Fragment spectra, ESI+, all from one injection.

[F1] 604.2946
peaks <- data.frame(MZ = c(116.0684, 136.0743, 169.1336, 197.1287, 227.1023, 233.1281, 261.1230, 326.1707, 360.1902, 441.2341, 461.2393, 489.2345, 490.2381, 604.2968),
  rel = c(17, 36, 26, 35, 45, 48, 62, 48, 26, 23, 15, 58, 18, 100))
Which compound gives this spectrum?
Likely beta-casochemotide-1, CC(C)C(NC(=O)C1CCCN1C(=O)C(N)Cc1ccc(O)cc1)C(=O)NC(CCC(=O)O)C(=O)N1CCCC1C(=O)O or a close isomer (C29H41N5O9, [M+H]+). Confidence 0.73. Eluted at 236 s.
Peak formulas, by exact mass: 116.0684 C5H10NO2+; 136.0743 C8H10NO+; 169.1336 C9H17N2O+; 489.2345 C24H33N4O7+; 604.2968 precursor
Ranked candidates for C29H41N5O9 [M+H]+: beta-casochemotide-1, CC(C)C(NC(=O)C1CCCN1C(=O)C(N)Cc1ccc(O)cc1)C(=O)NC(CCC(=O)O)C(=O)N1CCCC1C(=O)O (73%); none of these (27%)

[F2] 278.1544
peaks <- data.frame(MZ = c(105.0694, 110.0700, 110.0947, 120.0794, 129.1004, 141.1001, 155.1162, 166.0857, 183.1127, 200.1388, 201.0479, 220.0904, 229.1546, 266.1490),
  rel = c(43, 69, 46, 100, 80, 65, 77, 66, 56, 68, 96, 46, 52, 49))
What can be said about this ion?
Low-mass fragments fit 105.0694 C8H9+. Eluted at 295 s.

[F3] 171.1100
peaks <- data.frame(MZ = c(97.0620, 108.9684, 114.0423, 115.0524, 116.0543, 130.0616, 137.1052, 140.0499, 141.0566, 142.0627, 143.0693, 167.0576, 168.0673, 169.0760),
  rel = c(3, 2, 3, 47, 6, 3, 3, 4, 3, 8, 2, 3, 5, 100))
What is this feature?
Tentative composition C8H15N2O2+. Some main peaks are unassigned, so the spectrum may be mixed. Eluted at 228 s.

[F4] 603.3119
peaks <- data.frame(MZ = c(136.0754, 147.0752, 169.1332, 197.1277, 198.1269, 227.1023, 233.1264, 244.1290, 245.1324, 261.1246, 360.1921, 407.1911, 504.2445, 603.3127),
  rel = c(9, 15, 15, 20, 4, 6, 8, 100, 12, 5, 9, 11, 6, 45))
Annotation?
Likely CC(C)C(N)C(=O)N1CCCC1C(=O)NC(Cc1ccc(O)cc1)C(=O)N1CCCC1C(=O)NC(CCC(N)=O)C(=O)O or a close isomer (C29H42N6O8, [M+H]+). Likely class: Polypeptides. Confidence 0.77. Eluted at 212 s.
Peak formulas, by exact mass: 136.0754 C8H10NO+; 147.0752 C5H11N2O3+; 169.1332 C9H17N2O+; 197.1277 C10H17N2O2+; 233.1264 C13H17N2O2+; 261.1246 C19H17O+; 504.2445 C24H34N5O7+; 603.3127 precursor
Ranked candidates for C29H42N6O8 [M+H]+: CC(C)C(N)C(=O)N1CCCC1C(=O)NC(Cc1ccc(O)cc1)C(=O)N1CCCC1C(=O)NC(CCC(N)=O)C(=O)O (77%); none of these (23%)

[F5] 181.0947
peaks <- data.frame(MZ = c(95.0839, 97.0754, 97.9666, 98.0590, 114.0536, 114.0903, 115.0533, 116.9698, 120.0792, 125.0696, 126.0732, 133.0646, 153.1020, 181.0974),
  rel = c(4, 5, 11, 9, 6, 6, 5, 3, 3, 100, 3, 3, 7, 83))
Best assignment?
Tentative composition C9H13N2O2+. This scan alone may not settle the call. Confidence 0.77. Eluted at 199 s.
Peak formulas, by exact mass: 97.0754 C5H9N2+; 98.0590 C5H8NO+; 114.0536 C5H8NO2+; 114.0903 C6H12NO+; 125.0696 C6H9N2O+; 153.1020 C8H13N2O+; 181.0974 precursor

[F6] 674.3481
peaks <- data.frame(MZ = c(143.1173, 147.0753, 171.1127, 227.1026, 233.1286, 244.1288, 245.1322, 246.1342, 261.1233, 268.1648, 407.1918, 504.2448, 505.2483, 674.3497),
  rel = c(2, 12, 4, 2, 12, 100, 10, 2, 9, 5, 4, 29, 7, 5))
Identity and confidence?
[M+H]+ of C32H47N7O9; a weak lead is CC(N)C(=O)NC(C(=O)N1CCCC1C(=O)NC(Cc1ccc(O)cc1)C(=O)N1CCCC1C(=O)NC(CCC(N)=O)C(=O)O)C(C)C or something close to it. Confidence 0.51. Eluted at 221 s.
Peak formulas, by exact mass: 147.0753 C5H11N2O3+; 674.3497 precursor
Ranked candidates for C32H47N7O9 [M+H]+: CC(N)C(=O)NC(C(=O)N1CCCC1C(=O)NC(Cc1ccc(O)cc1)C(=O)N1CCCC1C(=O)NC(CCC(N)=O)C(=O)O)C(C)C (51%); none of these (49%)

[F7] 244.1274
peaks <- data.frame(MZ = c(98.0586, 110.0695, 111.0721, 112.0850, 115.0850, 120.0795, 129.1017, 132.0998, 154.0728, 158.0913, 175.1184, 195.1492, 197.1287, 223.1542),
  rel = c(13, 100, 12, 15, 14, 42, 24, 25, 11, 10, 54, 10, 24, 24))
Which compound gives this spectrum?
Ranked ion formulas (unconfirmed): C10H18N3O4+, score 0.45. Neutral losses: C5H7NO3 to 115.0850, C5H8O4 to 112.0850. Low-mass fragments fit 115.0850 C5H11N2O+. Eluted at 234 s.

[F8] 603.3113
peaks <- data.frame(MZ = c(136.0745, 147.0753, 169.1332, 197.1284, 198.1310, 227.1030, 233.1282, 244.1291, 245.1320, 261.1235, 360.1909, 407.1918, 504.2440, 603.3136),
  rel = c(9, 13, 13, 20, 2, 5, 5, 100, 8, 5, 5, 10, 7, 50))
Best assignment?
Likely CC(C)C(N)C(=O)N1CCCC1C(=O)NC(Cc1ccc(O)cc1)C(=O)N1CCCC1C(=O)NC(CCC(N)=O)C(=O)O or a close isomer (C29H42N6O8, [M+H]+). Confidence 0.78. Eluted at 218 s.
Peak formulas, by exact mass: 136.0745 C8H10NO+; 147.0753 C5H11N2O3+; 169.1332 C9H17N2O+; 504.2440 C24H34N5O7+; 603.3136 precursor
Ranked candidates for C29H42N6O8 [M+H]+: CC(C)C(N)C(=O)N1CCCC1C(=O)NC(Cc1ccc(O)cc1)C(=O)N1CCCC1C(=O)NC(CCC(N)=O)C(=O)O (78%); none of these (22%)

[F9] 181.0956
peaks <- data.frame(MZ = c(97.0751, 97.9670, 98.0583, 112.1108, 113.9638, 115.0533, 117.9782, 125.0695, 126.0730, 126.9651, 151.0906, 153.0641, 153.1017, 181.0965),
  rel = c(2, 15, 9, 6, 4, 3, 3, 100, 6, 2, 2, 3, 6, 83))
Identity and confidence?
Tentative composition C9H13N2O2+. This scan alone may not settle the call. Confidence 0.79. Eluted at 200 s.
Peak formulas, by exact mass: 98.0583 C5H8NO+; 125.0695 C6H9N2O+; 153.1017 C8H13N2O+; 181.0965 precursor

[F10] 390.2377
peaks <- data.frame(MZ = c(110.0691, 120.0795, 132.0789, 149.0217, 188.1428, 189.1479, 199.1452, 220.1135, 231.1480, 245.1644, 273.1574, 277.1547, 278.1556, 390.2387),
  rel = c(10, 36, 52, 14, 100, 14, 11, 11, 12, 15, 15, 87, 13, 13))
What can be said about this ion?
Tentative composition C21H32N3O4+. Confidence 0.78. Eluted at 384 s.
Peak formulas, by exact mass: 110.0691 C5H8N3+; 120.0795 C8H10N+; 132.0789 C9H10N+; 149.0217 C8H5O3+; 188.1428 C13H18N+; 199.1452 C15H19+; 231.1480 C14H19N2O+; 245.1644 C15H21N2O+; 273.1574 C16H21N2O2+; 390.2387 precursor

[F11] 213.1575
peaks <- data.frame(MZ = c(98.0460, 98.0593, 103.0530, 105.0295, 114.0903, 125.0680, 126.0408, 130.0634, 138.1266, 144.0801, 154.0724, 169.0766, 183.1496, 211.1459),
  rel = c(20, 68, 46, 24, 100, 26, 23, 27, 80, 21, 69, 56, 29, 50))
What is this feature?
Tentative composition C11H21N2O2+. This scan alone may not settle the call. Eluted at 272 s.

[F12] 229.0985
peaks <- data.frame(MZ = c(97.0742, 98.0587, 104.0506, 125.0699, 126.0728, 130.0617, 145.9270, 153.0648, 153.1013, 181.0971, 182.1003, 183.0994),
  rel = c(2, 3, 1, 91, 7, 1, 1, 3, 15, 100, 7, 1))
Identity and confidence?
[M+H]+ of C10H16N2O2S; a weak lead is cyclo(methionylpropyl), CSCCC1NC(=O)C2CCCN2C1=O or something close to it. Confidence 0.59. Eluted at 194 s.
Peak formulas, by exact mass: 125.0699 C6H9N2O+; 153.1013 C8H13N2O+; 181.0971 C9H13N2O2+
Ranked candidates for C10H16N2O2S [M+H]+: cyclo(methionylpropyl), CSCCC1NC(=O)C2CCCN2C1=O (59%); none of these (41%)

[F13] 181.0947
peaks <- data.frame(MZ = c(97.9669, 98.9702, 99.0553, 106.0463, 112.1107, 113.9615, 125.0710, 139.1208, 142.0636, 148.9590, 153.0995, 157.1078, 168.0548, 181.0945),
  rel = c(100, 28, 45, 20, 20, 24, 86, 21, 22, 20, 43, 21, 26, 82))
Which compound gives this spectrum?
Tentative composition C9H13N2O2+. This scan alone may not settle the call. Some main peaks are unassigned, so the spectrum may be mixed. Eluted at 213 s.

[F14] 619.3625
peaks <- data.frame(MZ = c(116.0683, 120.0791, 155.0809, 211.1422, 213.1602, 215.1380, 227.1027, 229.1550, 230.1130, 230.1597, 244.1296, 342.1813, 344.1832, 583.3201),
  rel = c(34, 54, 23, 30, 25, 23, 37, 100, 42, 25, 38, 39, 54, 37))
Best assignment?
Low-mass fragments fit 116.0683 C5H10NO2+. Eluted at 398 s.

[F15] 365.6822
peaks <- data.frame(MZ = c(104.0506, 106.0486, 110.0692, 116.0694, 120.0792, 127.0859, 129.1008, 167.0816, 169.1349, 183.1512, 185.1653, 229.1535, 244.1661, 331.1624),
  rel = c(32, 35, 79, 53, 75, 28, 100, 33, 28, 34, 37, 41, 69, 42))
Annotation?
Low-mass fragments fit 116.0694 C5H10NO2+, 106.0486 C3H8NO3+. Eluted at 257 s.

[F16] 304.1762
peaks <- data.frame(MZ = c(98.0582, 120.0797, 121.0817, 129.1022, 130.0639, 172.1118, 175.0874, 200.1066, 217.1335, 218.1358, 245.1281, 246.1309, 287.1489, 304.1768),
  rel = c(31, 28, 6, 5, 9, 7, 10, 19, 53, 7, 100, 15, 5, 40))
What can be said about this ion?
Likely N=C(N)NCCCC1NC(=O)C(Cc2ccccc2)NC1=O or a close isomer (C15H21N5O2, [M+H]+). Likely class: Carboxylic acids and derivatives. Confidence 0.73. Eluted at 99 s.
Peak formulas, by exact mass: 98.0582 C5H8NO+; 120.0797 C8H10N+; 129.1022 C6H13N2O+; 130.0639 C9H8N+; 172.1118 C12H14N+; 200.1066 C13H14NO+; 217.1335 C13H17N2O+; 245.1281 C14H17N2O2+; 287.1489 C15H19N4O2+; 304.1768 precursor
Ranked candidates for C15H21N5O2 [M+H]+: N=C(N)NCCCC1NC(=O)C(Cc2ccccc2)NC1=O (73%); none of these (27%)

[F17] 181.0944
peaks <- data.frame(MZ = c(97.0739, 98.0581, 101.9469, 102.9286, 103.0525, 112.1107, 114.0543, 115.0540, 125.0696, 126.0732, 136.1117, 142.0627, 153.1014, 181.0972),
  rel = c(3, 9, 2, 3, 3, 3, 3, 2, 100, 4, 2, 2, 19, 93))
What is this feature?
Tentative composition C9H13N2O2+. This scan alone may not settle the call. Confidence 0.83. Eluted at 209 s.
Peak formulas, by exact mass: 98.0581 C5H8NO+; 125.0696 C6H9N2O+; 153.1014 C8H13N2O+; 181.0972 precursor

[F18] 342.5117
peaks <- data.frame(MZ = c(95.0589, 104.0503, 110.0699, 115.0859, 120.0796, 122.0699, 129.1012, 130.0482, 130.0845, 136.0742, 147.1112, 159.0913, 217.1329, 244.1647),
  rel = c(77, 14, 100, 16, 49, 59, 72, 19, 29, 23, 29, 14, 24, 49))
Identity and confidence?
Low-mass fragments fit 115.0859 C5H11N2O+. Eluted at 226 s.

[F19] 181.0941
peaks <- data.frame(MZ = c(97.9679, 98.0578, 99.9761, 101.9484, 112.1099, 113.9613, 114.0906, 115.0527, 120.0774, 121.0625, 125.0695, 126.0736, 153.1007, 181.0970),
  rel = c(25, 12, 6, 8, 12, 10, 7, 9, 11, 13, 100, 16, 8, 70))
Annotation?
Tentative composition C9H13N2O2+. This scan alone may not settle the call. Confidence 0.79. Eluted at 194 s.
Peak formulas, by exact mass: 98.0578 C5H8NO+; 114.0906 C6H12NO+; 121.0625 C8H9O+; 125.0695 C6H9N2O+; 153.1007 C8H13N2O+; 181.0970 precursor

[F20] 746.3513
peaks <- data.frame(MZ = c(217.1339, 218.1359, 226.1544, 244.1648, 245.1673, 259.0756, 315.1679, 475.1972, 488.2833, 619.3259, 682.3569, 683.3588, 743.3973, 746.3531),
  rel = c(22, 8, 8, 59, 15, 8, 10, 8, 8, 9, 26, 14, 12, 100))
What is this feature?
C35H52N7O9S+; most likely C35H51N7O9S as [M+H]+. No structure assigned. This scan alone may not settle the call. Confidence 0.71. Eluted at 250 s.
Ranked candidates for C35H51N7O9S [M+H]+: CS(=O)CCC(NC(=O)C1CCC(=O)N1)C(=O)N1CCCC1C(=O)NC(Cc1ccccc1)C(=O)N1CCCC1C(=O)NC(CCCCN)C(=O)O (in silico) (13%); none of these (87%)

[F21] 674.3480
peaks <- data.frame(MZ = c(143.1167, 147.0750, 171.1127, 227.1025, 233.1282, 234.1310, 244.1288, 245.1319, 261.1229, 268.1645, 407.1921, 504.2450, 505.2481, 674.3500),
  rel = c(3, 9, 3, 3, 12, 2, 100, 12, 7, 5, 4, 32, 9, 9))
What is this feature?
[M+H]+ of C32H47N7O9; a weak lead is CC(N)C(=O)NC(C(=O)N1CCCC1C(=O)NC(Cc1ccc(O)cc1)C(=O)N1CCCC1C(=O)NC(CCC(N)=O)C(=O)O)C(C)C or something close to it. Confidence 0.51. Eluted at 226 s.
Peak formulas, by exact mass: 147.0750 C5H11N2O3+; 674.3500 precursor
Ranked candidates for C32H47N7O9 [M+H]+: CC(N)C(=O)NC(C(=O)N1CCCC1C(=O)NC(Cc1ccc(O)cc1)C(=O)N1CCCC1C(=O)NC(CCC(N)=O)C(=O)O)C(C)C (51%); none of these (49%)

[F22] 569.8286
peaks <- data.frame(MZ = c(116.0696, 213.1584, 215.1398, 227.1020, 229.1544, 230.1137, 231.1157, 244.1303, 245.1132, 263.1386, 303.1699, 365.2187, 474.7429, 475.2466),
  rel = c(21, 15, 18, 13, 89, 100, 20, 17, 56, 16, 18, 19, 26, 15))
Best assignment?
Low-mass fragments fit 116.0696 C5H10NO2+. Eluted at 380 s.

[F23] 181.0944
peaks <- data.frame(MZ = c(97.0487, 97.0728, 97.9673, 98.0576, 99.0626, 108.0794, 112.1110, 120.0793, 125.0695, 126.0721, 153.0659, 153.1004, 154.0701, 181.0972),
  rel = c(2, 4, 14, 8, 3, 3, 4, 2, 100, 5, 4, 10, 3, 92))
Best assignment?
Tentative composition C9H13N2O2+. This scan alone may not settle the call. Confidence 0.78. Eluted at 198 s.
Peak formulas, by exact mass: 98.0576 C5H8NO+; 125.0695 C6H9N2O+; 153.0659 C7H9N2O2+; 153.1004 C8H13N2O+; 181.0972 precursor

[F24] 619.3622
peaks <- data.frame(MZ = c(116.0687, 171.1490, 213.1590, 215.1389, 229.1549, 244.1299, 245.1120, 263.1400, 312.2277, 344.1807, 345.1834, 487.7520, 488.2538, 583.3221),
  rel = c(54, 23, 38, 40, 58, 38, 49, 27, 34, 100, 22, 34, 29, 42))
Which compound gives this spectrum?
Low-mass fragments fit 116.0687 C5H10NO2+. Eluted at 391 s.

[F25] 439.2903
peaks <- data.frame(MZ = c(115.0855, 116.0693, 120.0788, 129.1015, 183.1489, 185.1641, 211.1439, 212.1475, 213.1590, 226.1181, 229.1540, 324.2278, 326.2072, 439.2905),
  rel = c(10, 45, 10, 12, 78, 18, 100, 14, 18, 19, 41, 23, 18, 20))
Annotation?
C22H39N4O5+; most likely C22H38N4O5 as [M+H]+. No structure assigned. This scan alone may not settle the call. Confidence 0.82. Eluted at 307 s.
Peak formulas, by exact mass: 115.0855 C5H11N2O+; 116.0693 C5H10NO2+; 120.0788 C8H10N+; 129.1015 C6H13N2O+; 183.1489 C10H19N2O+; 185.1641 C10H21N2O+; 213.1590 C11H21N2O2+; 439.2905 precursor
Ranked candidates for C22H38N4O5 [M+H]+: CC(C)CC(N)C(=O)N1CCCC1C(=O)N1CCCC1C(=O)NC(CC(C)C)C(=O)O (8%); CCC(C)C(N)C(=O)N1CCCC1C(=O)N1CCCC1C(=O)NC(CC(C)C)C(=O)O (in silico) (6%); CCC(C)C(NC(=O)C1CCCN1C(=O)C1CCCN1C(=O)C(N)CC(C)C)C(=O)O (in silico) (3%); CCC(C)C(N)C(=O)N1CCCC1C(=O)N1CCCC1C(=O)NC(C(=O)O)C(C)CC (in silico) (3%); none of these (80%)

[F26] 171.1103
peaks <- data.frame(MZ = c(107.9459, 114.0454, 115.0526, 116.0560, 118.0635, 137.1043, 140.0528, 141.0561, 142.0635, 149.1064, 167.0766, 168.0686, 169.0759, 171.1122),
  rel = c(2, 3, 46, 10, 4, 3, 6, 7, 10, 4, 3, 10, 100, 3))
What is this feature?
Tentative composition C8H15N2O2+. Some main peaks are unassigned, so the spectrum may be mixed. Eluted at 232 s.

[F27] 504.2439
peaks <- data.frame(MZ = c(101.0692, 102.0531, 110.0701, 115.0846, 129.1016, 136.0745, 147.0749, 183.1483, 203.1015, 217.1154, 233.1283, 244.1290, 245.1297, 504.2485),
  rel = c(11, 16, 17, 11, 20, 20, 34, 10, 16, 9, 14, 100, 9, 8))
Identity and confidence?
C24H34N5O7+; most likely C24H33N5O7 as [M+H]+. No structure assigned. Likely class: Polypeptides. This scan alone may not settle the call. Confidence 0.93. Eluted at 229 s.
Peak formulas, by exact mass: 101.0692 C4H9N2O+; 102.0531 C4H8NO2+; 110.0701 C5H8N3+; 115.0846 C5H11N2O+; 129.1016 C6H13N2O+; 136.0745 C8H10NO+; 147.0749 C5H11N2O3+; 183.1483 C10H19N2O+; 203.1015 C8H15N2O4+; 217.1154 C9H17N2O4+
Ranked candidates for C24H33N5O7 [M+H]+: NC(=O)CCC(NC(=O)C1CCCN1C(=O)C(Cc1ccc(O)cc1)NC(=O)C1CCCN1)C(=O)O (in silico) (19%); none of these (81%)

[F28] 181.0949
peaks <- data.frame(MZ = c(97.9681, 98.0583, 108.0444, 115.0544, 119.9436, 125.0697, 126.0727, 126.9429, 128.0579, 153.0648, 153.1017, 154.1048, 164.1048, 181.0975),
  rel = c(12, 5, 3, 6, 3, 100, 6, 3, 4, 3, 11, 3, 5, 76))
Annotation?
Tentative composition C9H13N2O2+. This scan alone may not settle the call. Confidence 0.80. Eluted at 196 s.
Peak formulas, by exact mass: 98.0583 C5H8NO+; 125.0697 C6H9N2O+; 153.1017 C8H13N2O+; 181.0975 precursor

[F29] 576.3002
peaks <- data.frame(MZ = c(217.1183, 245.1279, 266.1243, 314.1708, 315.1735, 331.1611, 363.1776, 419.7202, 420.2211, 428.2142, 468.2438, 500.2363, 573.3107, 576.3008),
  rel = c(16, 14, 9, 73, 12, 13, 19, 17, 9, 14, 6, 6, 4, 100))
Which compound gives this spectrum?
C28H42N5O8+; most likely C28H41N5O8 as [M+H]+. No structure assigned. This scan alone may not settle the call. Confidence 0.72. Eluted at 203 s.
Peak formulas, by exact mass: 363.1776 C20H27O6+; 500.2363 C26H34N3O7+; 576.3008 precursor

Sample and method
Organisms in the study include: Xenorhabdus, Photorhabdus
Mass spectrometer: impact
Preparation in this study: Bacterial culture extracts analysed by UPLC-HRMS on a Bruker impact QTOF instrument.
Data set: Xenorhabdus Photorhabdus GoetheUni
Keywords: Xenorhabdus, Photorhabus
